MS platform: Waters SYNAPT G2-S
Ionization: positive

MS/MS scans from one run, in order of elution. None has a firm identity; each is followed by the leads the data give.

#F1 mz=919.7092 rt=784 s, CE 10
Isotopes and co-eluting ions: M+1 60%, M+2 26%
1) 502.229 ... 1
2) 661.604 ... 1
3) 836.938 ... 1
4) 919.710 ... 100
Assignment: Ion formula probably C57H100KO6+. This ion alone may not settle the call.

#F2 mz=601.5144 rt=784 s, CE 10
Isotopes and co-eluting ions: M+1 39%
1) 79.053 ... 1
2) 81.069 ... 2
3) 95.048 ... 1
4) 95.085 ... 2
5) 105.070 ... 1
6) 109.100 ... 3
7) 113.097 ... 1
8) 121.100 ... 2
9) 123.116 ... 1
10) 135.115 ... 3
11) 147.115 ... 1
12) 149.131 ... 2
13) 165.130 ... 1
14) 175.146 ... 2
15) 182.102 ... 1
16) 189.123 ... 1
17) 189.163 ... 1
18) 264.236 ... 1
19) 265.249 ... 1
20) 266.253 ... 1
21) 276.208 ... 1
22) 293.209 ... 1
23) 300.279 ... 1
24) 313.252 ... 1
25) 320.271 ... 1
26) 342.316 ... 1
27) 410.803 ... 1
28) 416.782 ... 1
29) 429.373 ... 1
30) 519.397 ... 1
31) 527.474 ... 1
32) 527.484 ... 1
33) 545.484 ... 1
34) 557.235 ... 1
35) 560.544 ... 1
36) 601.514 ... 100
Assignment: Ion formula probably C39H69O4+. This scan alone may not settle the call.

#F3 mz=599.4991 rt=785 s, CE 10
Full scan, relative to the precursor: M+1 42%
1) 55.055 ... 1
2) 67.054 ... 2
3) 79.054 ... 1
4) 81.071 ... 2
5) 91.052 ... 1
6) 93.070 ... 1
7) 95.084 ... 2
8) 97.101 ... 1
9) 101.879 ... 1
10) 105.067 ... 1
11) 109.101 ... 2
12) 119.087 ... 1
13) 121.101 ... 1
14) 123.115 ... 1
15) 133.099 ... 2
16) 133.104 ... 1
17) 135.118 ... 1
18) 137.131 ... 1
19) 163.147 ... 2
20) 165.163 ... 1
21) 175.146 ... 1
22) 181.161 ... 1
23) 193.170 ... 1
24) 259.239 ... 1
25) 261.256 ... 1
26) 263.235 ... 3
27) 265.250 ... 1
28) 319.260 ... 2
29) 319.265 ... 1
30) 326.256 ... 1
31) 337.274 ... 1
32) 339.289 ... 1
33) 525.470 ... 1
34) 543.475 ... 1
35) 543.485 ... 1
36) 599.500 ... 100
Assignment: Ion formula probably C39H67O4+. (p = 0.57).
Fragment ions: 599.500 C39H67O4+ (precursor); 543.475 C36H63O3+ (C3H4O lost); 339.289 C21H39O3+; 337.274 C21H37O3+; 319.260 C21H35O2+; 265.250 C18H33O+; 263.235 C18H31O+; 261.256 C19H33+; 165.163 C12H21+; 163.147 C12H19+; 137.131 C10H17+; 121.101 C9H13+; 109.101 C8H13+; 97.101 C7H13+; 95.084 C7H11+; 93.070 C7H9+; 79.054 C6H7+; 67.054 C5H7+; 55.055 C4H7+

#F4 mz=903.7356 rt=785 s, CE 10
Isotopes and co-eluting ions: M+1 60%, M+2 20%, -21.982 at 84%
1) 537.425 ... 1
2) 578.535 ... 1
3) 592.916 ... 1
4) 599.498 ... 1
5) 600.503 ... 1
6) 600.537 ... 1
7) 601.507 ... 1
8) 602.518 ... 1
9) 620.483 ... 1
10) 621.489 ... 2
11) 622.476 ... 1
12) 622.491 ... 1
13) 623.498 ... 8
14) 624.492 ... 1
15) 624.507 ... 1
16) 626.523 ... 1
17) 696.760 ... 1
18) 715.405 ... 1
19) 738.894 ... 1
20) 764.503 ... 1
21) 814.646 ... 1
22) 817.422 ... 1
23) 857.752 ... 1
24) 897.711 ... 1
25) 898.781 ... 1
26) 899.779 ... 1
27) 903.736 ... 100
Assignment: Ion formula probably C57H100NaO6+.
Fragment ions: 903.736 C57H100NaO6+ (precursor); 621.489 C41H65O4+

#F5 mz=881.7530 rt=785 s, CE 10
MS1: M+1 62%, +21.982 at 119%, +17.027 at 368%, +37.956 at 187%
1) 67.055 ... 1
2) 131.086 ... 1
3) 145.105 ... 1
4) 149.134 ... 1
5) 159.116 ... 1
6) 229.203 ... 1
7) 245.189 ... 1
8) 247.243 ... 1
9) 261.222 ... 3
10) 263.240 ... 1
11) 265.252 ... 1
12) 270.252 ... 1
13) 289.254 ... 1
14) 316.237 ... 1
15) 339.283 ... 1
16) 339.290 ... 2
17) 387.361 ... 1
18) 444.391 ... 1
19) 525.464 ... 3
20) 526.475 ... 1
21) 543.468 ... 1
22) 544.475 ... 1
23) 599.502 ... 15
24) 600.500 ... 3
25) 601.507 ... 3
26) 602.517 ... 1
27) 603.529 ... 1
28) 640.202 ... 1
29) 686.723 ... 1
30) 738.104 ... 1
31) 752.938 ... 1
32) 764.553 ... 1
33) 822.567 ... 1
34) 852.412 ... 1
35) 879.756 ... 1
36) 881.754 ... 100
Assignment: C57H101O6+; most likely C57H100O6 as [M+H]+. No structure assigned. (p = 0.74).
Fragment ions: 881.754 C57H101O6+ (precursor); 603.529 C39H71O4+; 599.502 C39H67O4+; 525.464 C36H61O2+; 387.361 C27H47O+; 339.290 C21H39O3+; 265.252 C18H33O+; 261.222 C18H29O+; 245.189 C17H25O+; 159.116 C12H15+

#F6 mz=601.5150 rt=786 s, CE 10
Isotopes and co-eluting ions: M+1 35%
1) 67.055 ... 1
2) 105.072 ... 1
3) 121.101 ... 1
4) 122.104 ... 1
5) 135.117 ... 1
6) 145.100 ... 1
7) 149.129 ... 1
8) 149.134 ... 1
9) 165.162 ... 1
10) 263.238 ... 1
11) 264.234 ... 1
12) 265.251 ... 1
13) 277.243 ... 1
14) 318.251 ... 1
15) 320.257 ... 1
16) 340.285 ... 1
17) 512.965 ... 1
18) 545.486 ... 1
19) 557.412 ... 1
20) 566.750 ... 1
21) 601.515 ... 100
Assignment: Ion formula probably C39H69O4+. This scan alone may not settle the call.

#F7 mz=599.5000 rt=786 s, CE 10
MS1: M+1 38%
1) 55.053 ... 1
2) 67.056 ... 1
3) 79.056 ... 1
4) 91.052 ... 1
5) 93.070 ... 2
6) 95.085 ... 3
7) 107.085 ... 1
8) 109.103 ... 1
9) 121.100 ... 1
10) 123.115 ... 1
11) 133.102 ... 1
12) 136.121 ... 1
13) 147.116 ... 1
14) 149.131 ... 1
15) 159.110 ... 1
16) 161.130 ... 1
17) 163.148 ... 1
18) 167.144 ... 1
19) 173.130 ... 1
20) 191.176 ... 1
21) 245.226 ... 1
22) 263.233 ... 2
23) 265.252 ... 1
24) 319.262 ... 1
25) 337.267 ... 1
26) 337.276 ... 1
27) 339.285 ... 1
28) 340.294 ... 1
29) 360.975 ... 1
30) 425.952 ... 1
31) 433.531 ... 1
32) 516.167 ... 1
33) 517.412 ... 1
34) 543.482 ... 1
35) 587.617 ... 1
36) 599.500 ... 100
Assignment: Ion formula probably C39H67O4+.

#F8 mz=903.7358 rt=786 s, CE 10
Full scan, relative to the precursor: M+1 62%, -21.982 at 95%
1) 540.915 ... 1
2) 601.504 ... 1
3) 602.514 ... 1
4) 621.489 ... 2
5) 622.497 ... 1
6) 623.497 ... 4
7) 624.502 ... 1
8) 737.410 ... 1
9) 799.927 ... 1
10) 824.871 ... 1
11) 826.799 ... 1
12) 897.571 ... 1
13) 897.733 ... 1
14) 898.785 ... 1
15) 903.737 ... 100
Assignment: The ion is C57H100NaO6+. This scan alone may not settle the call.

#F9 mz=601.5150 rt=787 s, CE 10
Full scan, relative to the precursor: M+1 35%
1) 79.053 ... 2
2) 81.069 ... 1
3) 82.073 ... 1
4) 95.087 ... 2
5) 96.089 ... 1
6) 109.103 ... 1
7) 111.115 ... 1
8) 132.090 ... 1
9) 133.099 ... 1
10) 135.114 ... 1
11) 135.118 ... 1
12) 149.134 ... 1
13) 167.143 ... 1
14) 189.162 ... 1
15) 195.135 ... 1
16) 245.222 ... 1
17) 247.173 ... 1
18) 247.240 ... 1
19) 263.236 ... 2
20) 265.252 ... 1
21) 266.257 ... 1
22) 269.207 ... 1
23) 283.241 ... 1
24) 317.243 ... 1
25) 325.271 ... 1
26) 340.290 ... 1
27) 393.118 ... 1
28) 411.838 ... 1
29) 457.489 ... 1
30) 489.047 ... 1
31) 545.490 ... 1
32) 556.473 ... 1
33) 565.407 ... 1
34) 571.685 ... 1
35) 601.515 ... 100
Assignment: Ion formula probably C39H69O4+. This scan alone may not settle the call.

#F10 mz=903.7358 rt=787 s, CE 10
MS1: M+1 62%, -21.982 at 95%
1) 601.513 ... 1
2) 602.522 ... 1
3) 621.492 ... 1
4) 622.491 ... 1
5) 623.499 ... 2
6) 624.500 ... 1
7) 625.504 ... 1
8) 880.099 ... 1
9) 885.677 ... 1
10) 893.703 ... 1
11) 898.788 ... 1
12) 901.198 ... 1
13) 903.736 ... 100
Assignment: The ion is C57H100NaO6+. This scan alone may not settle the call.

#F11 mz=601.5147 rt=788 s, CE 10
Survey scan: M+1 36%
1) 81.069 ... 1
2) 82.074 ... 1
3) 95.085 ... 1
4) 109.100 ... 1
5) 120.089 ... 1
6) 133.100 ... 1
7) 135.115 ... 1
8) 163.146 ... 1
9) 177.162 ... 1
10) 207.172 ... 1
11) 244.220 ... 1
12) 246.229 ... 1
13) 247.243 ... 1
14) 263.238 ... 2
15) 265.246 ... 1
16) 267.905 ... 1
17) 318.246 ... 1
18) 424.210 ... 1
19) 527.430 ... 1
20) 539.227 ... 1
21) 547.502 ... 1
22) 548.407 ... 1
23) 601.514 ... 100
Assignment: Ion formula probably C39H69O4+. This scan alone may not settle the call.

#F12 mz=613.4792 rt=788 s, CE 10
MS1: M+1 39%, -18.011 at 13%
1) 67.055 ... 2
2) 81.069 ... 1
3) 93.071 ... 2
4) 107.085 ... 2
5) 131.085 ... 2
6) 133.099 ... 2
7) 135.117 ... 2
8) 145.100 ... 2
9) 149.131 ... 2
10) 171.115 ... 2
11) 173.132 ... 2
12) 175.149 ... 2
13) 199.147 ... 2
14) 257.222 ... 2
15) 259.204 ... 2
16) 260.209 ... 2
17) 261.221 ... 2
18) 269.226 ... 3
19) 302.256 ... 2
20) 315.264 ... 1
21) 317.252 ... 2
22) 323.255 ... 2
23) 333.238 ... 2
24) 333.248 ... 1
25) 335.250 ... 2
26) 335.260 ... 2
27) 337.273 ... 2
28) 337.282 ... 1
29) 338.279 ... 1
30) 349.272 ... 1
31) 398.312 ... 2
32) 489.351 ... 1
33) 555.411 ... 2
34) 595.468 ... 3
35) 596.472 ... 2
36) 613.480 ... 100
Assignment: Ion formula probably C39H65O5+.
Fragment ions: 613.480 C39H65O5+ (precursor); 595.468 C39H63O4+ (H2O lost); 349.272 C22H37O3+; 337.273 C21H37O3+; 323.255 C20H35O3+; 269.226 C20H29+; 261.221 C18H29O+; 259.204 C18H27O+; 199.147 C15H19+; 173.132 C13H17+; 171.115 C13H15+; 149.131 C11H17+; 145.100 C11H13+; 135.117 C10H15+; 131.085 C10H11+; 107.085 C8H11+; 93.071 C7H9+; 81.069 C6H9+

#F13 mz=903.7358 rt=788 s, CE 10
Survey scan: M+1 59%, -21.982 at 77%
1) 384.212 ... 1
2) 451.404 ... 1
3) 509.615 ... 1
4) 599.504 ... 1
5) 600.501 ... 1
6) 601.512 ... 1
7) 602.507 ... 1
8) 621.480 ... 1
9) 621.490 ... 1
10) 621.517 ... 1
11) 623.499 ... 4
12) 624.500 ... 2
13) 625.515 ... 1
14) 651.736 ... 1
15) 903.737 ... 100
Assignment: C57H100NaO6+; most likely C57H100O6 as [M+Na]+. No structure assigned. (p = 0.84).
Fragment ions: 903.737 C57H100NaO6+ (precursor); 621.517 C40H70NaO3+; 621.490 C41H65O4+; 621.480 C39H66NaO4+; 601.512 C37H70NaO4+; 599.504 C39H67O4+

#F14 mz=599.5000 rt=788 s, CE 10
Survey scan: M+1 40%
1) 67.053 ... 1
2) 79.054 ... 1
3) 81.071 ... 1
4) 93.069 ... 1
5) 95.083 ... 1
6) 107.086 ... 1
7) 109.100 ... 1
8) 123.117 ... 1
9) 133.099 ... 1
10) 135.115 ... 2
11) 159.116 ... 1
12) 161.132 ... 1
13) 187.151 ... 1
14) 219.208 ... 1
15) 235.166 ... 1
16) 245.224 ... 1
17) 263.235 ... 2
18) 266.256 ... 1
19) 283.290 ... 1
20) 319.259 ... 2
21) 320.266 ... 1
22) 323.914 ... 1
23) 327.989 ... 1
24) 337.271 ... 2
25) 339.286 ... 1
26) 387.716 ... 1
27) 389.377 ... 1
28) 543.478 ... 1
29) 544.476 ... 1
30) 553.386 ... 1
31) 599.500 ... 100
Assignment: Ion formula probably C39H67O4+. (p = 0.69).
Fragment ions: 599.500 C39H67O4+ (precursor); 543.478 C36H63O3+ (C3H4O lost); 389.377 C27H49O+; 339.286 C21H39O3+; 337.271 C21H37O3+; 263.235 C18H31O+; 245.224 C18H29+; 161.132 C12H17+; 159.116 C12H15+; 135.115 C10H15+; 123.117 C9H15+; 109.100 C8H13+; 107.086 C8H11+; 93.069 C7H9+; 79.054 C6H7+

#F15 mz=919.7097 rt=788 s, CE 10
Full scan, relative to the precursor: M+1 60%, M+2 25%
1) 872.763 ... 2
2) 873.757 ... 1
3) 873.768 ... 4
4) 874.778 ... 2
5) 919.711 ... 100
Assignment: Ion formula probably C57H100KO6+. This ion alone may not settle the call.

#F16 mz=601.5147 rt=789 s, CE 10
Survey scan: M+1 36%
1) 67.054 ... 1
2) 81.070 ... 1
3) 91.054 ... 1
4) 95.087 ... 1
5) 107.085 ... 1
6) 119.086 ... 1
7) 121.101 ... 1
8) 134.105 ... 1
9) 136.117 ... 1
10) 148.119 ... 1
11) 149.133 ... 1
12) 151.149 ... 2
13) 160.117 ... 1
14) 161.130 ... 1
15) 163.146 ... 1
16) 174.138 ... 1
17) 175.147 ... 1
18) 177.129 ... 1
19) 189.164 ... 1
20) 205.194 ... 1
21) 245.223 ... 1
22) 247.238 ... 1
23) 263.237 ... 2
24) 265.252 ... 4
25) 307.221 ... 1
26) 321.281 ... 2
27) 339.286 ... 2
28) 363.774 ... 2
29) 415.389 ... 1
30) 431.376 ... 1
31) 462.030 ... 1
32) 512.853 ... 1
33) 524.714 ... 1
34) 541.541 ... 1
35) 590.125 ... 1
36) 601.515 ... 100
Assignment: Ion formula probably C39H69O4+.
